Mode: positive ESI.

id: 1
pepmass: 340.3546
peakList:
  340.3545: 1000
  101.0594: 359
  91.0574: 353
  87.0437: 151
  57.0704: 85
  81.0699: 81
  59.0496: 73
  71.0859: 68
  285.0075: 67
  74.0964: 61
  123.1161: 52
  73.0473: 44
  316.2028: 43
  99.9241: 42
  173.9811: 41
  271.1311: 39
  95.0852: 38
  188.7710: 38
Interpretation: Ion formula probably C22H46NO+. Another ion of the same compound would help confirm this. Eluted at 953 s.

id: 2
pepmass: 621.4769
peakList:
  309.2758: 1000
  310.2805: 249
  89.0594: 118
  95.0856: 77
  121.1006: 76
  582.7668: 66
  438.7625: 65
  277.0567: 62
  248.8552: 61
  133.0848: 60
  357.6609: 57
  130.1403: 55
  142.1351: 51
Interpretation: By mass alone: 121.1006 C9H13+, 95.0856 C7H11+, 89.0594 C4H9O2+. Eluted at 962 s.

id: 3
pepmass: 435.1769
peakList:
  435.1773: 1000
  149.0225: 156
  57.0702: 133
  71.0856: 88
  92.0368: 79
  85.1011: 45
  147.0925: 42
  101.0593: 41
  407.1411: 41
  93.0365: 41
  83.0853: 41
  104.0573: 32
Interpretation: By mass alone: 101.0593 C5H9O2+, 85.1011 C6H13+, 83.0853 C6H11+, 71.0856 C5H11+, 57.0702 C4H9+. Ranked ion formulas (unconfirmed): C18H31N2O8S+ (score 0.08, explains 85%). Eluted at 960 s.

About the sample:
Organism or sample type: Theonella swinhoei
Acquired on: Q Exactive
Preparation in this study: Whole sponge extracts and extracts of Entotheonella-enriched cell fractions from differential centrifugation; UPLC-MS/MS or nanoLC-MS/MS on a Q Exactive.
This injection: strain: yellow chemotype; material: whole sponge extract
Dataset: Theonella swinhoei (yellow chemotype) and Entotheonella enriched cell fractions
